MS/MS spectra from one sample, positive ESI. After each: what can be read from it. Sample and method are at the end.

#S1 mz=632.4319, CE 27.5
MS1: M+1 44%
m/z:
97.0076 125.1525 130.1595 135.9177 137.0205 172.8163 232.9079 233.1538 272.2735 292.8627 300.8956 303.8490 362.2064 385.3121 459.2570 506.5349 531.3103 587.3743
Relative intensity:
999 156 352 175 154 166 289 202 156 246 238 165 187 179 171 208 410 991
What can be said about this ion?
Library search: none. No confident formula. Losses from the precursor: C2H7N to 587.3743. Low-mass fragments fit 130.1595 C8H20N+. Retention time: 6.7 min.

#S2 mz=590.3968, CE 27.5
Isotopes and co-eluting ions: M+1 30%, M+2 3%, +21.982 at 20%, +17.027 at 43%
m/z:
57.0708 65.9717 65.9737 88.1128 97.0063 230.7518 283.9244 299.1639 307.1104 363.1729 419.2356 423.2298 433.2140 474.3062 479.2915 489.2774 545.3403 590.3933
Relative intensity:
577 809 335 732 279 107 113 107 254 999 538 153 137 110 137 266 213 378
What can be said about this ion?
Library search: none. No confident formula. Losses from the precursor: C2H7N to 545.3403. Low-mass fragments fit 88.1128 C5H14N+. Retention time: 6.7 min.

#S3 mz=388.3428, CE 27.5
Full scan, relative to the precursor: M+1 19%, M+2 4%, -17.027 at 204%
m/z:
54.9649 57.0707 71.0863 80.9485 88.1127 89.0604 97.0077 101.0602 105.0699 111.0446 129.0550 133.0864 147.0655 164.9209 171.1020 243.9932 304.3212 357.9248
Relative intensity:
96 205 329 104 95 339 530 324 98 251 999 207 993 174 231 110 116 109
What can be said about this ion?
[M+NH4]+ of C22H42O4, probably Di(2-ethylhexyl) adipate, CCCCC(CC)COC(=O)CCCCC(=O)OCC(CC)CCCC. Class: Fatty Acyls. Retention time: 6.9 min.
Ranked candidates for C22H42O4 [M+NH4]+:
  Di(2-ethylhexyl) adipate, CCCCC(CC)COC(=O)CCCCC(=O)OCC(CC)CCCC 0.84
  not listed 0.16
Annotated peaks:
  57.0707 C4H9+ (piece *CCCC)
  71.0863 C5H11+
  101.0602 C5H9O2+
  105.0699 C8H9+
  111.0446 C6H7O2+
  129.0550 C6H9O3+
  147.0655 C6H11O4+
  171.1020 C9H15O3+

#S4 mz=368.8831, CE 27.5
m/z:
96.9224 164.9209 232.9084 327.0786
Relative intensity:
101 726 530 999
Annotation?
Likely inorganic or metal-containing ion. The spectrum may be mixed. Retention time: 7.0 min.

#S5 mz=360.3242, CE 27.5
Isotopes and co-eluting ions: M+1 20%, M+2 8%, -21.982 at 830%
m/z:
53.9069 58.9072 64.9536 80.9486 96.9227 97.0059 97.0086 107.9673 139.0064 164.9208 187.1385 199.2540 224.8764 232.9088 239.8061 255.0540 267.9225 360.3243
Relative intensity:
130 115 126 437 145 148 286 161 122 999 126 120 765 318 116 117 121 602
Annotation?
Ion formula C22H43NNaO+; adduct and structure open. This ion alone may not settle the call. Much of the strong signal is not assigned to this ion. Retention time: 7.0 min.

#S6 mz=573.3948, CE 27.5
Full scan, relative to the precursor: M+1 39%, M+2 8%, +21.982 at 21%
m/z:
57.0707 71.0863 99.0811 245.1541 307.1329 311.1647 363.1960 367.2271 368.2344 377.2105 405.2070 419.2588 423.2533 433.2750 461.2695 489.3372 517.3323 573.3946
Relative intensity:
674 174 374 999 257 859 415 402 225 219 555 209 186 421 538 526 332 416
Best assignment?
Ion formula probably C38H53O4+. Retention time: 7.0 min.
Annotated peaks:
  57.0707 C4H9+
  71.0863 C5H11+
  99.0811 C6H11O+
  245.1541 C16H21O2+
  311.1647 C20H23O3+
  363.1960 C24H27O3+
  367.2271 C24H31O3+
  405.2070 C26H29O4+
  419.2588 C28H35O3+
  423.2533 C27H35O4+
  433.2750 C29H37O3+
  461.2695 C30H37O4+
  489.3372 C33H45O3+ (C5H8O lost)
  517.3323 C34H45O4+ (C4H8 lost)
  573.3946 C38H53O4+ (precursor)

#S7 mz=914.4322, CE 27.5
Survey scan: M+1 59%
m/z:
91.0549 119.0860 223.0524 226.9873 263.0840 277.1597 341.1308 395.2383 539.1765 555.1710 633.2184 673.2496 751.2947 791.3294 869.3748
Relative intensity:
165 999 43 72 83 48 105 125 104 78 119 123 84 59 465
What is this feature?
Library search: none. No confident formula. Losses from the precursor: C2H7N to 869.3748. Low-mass fragments fit 119.0860 C9H11+, 91.0549 C7H7+. Retention time: 7.0 min.

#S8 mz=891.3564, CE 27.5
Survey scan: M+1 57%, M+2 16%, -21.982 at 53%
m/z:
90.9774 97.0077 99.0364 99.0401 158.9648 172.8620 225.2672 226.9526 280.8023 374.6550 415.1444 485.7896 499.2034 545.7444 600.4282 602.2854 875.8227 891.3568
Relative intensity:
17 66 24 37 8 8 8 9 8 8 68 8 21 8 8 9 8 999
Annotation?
Ion formula probably C53H58NaO7P2+. This ion alone may not settle the call. Retention time: 7.1 min.

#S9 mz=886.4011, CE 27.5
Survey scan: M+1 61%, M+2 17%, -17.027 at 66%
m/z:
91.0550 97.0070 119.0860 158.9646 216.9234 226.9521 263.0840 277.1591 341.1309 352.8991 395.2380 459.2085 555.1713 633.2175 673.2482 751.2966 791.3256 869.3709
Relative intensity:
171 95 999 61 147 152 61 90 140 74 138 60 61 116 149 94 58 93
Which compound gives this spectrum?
Likely formula C53H58O7P2 ([M+NH4]+, ion C53H62NO7P2+). Retention time: 7.1 min.
Ranked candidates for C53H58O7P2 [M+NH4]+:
  CC(C)(c1ccccc1)c1ccc(OP2OCC3(CO2)COP(=O)(Oc2ccc(C(C)(C)c4ccccc4)cc2C(C)(C)c2ccccc2)OC3)c(C(C)(C)c2ccccc2)c1 (in silico) 0.06
  CC(C)(c1ccccc1)c1ccc(OP2(=O)OCC3(CO2)COP(=O)(c2ccc(C(C)(C)c4ccccc4)cc2C(C)(C)c2ccccc2)OC3)c(C(C)(C)c2ccccc2)c1 (in silico) 0.03
  CC(C)(c1ccccc1)c1ccc(OP2(=O)OCC3(COP(C)(=O)Oc4c3cc(C(C)(C)c3ccccc3)cc4C(C)(C)c3ccccc3)CO2)c(C(C)(C)c2ccccc2)c1 (in silico) 0.03
  not listed 0.88
Annotated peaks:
  91.0550 C7H7+
  119.0860 C9H11+
  226.9521 C4H5O7P2+
  263.0840 C14H16O3P+
  277.1591 C20H21O+
  341.1309 C20H22O3P+
  395.2380 C29H31O+
  459.2085 C22H37O6P2+
  555.1713 C29H33O7P2+
  633.2175 C35H39O7P2+
  751.2966 C44H49O7P2+

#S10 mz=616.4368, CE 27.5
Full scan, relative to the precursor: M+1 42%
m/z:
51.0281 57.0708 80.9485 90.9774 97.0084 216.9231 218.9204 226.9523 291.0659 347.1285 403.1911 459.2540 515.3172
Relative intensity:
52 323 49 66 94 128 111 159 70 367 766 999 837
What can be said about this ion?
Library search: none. Formula candidates: C40H58NO4+ 0.67. Assuming C40H58NO4+: fragment formulas: 515.3172 C34H43O4+, 459.2540 C30H35O4+, 403.1911 C26H27O4+, 347.1285 C22H19O4+, 291.0659 C18H11O4+, 57.0708 C4H9+. Retention time: 7.5 min.

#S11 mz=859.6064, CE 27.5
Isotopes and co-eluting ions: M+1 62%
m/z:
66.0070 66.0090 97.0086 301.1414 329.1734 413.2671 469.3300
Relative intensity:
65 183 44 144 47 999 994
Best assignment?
[2M+Na]+ of C26H42O4; a weak lead is Diisononyl phthalate, CC(C)CCCCCCOC(=O)c1ccccc1C(=O)OCCCCCCC(C)C or something close to it. This ion alone may not settle the call. Retention time: 7.5 min.
Annotated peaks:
  301.1414 C16H22NaO4+
  329.1734 C18H26NaO4+
  413.2671 C24H38NaO4+
  469.3300 C28H46NaO4+

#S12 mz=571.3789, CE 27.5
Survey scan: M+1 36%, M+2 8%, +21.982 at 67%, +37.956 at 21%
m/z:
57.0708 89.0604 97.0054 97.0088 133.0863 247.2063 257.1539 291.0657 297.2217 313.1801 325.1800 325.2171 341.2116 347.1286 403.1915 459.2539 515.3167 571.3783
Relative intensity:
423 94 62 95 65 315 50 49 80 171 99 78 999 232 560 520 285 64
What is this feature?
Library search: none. Formula candidates: C38H51O4+ 0.78. The first would be C38H50O4 as [M+H]+. Assuming C38H51O4+: main product ions: 515.3167 C34H43O4+, 459.2539 C30H35O4+, 403.1915 C26H27O4+, 347.1286 C22H19O4+, 341.2116 C22H29O3+, 325.2171 C22H29O2+, 313.1801 C20H25O3+, 297.2217 C21H29O+, 291.0657 C18H11O4+, 257.1539 C17H21O2+, 247.2063 C17H27O+, 57.0708 C4H9+. Losses from the precursor: C4H8 to 515.3167. Retention time: 7.6 min.

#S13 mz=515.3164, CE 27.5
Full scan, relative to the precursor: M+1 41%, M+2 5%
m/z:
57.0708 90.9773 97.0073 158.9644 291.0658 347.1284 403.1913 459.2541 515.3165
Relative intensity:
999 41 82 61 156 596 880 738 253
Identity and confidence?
Ion formula probably C34H43O4+. Retention time: 7.6 min.
Annotated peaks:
  57.0708 C4H9+
  291.0658 C18H11O4+
  347.1284 C22H19O4+
  403.1913 C26H27O4+
  459.2541 C30H35O4+ (C4H8 lost)
  515.3165 C34H43O4+ (precursor)

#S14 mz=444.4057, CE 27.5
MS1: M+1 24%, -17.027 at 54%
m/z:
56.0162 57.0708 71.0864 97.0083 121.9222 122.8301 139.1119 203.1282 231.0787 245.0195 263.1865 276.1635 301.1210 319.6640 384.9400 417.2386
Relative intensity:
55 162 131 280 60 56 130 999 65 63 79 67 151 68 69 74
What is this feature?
Ion formula probably C26H54NO4+. Class: Fatty Acyls. Retention time: 7.7 min.
Ranked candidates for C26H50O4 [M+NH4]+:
  Dioctyl sebacate, CCCCCCCCOC(=O)CCCCCCCCC(=O)OCCCCCCCC 0.30
  bis (2ethylhexyl) sebacate, CCCCC(CC)COC(=O)CCCCCCCCC(=O)OCC(CC)CCCC 0.07
  bis(2-ethylhexyl) 2-ethyloctanedioate, CCCCC(CC)COC(=O)CCCCCC(CC)C(=O)OCC(CC)CCCC 0.05
  10-O-octan-2-yl 1-O-octyl decanedioate, CCCCCCCCOC(=O)CCCCCCCCC(=O)OC(C)CCCCCC 0.05
  bis(2-ethylhexyl) 2-methylnonanedioate, CCCCC(CC)COC(=O)CCCCCCC(C)C(=O)OCC(CC)CCCC 0.03
  not listed 0.50
Annotated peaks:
  57.0708 C4H9+
  71.0864 C5H11+
  139.1119 C9H15O+
  203.1282 C10H19O4+

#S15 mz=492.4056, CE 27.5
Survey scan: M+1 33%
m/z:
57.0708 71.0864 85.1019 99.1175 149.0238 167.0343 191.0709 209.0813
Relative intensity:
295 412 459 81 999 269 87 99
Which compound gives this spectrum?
Likely formula C30H50O4 ([M+NH4]+, ion C30H54NO4+). Class: Benzene and substituted derivatives. Retention time: 7.7 min.
Annotated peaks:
  57.0708 C4H9+
  71.0864 C5H11+
  85.1019 C6H13+
  99.1175 C7H15+
  149.0238 C8H5O3+
  167.0343 C8H7O4+
  191.0709 C11H11O3+
  209.0813 C11H13O4+

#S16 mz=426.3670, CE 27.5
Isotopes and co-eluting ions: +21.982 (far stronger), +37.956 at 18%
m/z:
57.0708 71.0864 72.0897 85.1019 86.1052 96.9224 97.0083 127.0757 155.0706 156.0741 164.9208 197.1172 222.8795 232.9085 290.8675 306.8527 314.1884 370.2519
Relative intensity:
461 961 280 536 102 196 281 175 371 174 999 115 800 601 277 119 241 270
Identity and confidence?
Ion formula C26H49O4+; adduct and structure open. The selected precursor is its M+1 isotope peak. Retention time: 7.8 min.

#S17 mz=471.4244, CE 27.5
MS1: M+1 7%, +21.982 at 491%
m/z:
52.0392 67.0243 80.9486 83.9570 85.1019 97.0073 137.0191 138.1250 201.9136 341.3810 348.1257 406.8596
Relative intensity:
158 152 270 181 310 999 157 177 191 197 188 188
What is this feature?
Ion formula C28H56NO4+; adduct and structure open. The selected precursor is its M+1 isotope peak. Retention time: 8.0 min.

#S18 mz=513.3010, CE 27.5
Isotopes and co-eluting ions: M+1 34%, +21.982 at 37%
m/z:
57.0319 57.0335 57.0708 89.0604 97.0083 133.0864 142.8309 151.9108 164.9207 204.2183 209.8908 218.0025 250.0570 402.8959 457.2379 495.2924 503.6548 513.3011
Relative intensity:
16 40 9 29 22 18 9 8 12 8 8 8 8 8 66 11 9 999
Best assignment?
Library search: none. No confident formula. Losses from the precursor: H2O to 495.2924. Low-mass fragments fit 133.0864 C6H13O3+, 89.0604 C4H9O2+, 57.0335 C3H5O+. Retention time: 8.1 min.

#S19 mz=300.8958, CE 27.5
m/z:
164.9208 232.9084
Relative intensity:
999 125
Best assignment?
Likely inorganic or metal-containing ion. The spectrum may be mixed. Retention time: 8.4 min.

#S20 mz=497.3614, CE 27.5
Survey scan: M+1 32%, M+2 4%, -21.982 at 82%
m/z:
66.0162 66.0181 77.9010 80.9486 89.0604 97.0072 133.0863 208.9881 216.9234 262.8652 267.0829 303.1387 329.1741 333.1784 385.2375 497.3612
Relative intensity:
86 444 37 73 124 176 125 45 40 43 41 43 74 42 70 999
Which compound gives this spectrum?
Ion formula C30H50NaO4+; adduct and structure open. This ion alone may not settle the call. Retention time: 8.4 min.

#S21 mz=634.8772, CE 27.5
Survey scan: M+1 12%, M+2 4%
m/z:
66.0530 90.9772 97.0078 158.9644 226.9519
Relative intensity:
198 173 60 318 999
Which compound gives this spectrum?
Likely inorganic or metal-containing ion. Retention time: 8.5 min.

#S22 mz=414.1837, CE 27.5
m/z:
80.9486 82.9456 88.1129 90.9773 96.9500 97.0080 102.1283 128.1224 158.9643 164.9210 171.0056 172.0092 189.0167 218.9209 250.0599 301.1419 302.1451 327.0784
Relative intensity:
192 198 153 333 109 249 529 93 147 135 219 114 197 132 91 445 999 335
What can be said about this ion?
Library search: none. No confident formula. Low-mass fragments fit 102.1283 C6H16N+, 88.1129 C5H14N+. The spectrum may be mixed. Retention time: 8.5 min.

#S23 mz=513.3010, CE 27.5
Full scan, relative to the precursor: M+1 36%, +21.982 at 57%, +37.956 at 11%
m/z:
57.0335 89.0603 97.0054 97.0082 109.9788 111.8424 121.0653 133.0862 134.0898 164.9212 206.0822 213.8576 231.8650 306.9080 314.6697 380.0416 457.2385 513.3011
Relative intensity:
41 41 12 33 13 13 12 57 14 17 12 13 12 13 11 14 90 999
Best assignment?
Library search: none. No confident formula. Losses from the precursor: C4H8 to 457.2385. Low-mass fragments fit 133.0862 C6H13O3+, 121.0653 C8H9O+, 89.0603 C4H9O2+, 57.0335 C3H5O+. Retention time: 8.5 min.

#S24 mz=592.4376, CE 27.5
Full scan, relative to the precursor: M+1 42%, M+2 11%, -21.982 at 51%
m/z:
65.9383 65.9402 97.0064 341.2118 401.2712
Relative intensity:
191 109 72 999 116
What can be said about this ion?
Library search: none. No confident formula. Retention time: 8.6 min.

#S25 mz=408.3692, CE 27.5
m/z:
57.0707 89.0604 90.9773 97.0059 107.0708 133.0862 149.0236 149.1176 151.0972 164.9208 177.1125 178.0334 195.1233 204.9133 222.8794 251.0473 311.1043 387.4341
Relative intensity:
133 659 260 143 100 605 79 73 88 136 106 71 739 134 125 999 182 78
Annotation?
Ion formula probably C22H50NO5+. The spectrum may be mixed. Retention time: 8.7 min.
Ranked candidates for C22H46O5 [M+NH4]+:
  2-[2-[2-(2-tetradecoxyethoxy)ethoxy]ethoxy]ethanol, CCCCCCCCCCCCCCOCCOCCOCCOCCO 0.39
  CCCCCCCCCCCCC(C)OCCOCCOCCOCCO (in silico) 0.03
  not listed 0.58
Annotated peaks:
  57.0707 C4H9+
  107.0708 C4H11O3+
  149.1176 C7H17O3+
  151.0972 C6H15O4+
  195.1233 C8H19O5+

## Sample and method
Organism or sample type: Homo sapiens
Mass spectrometer: Thermo Q Exactive Orbitrap
Study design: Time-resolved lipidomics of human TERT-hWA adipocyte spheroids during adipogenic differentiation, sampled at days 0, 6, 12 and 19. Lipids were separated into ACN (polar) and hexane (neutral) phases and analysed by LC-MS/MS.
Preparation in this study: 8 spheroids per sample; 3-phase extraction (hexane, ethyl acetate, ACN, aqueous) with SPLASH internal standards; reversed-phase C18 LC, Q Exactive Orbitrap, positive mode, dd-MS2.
Sample: extract: hexane phase; treatment: adipogenic differentiation cocktail; time: day 6; method: hexane phase; reversed phase C18; positive mode; material: Adipocyte spheroids; strain: TERT-hWA
Study: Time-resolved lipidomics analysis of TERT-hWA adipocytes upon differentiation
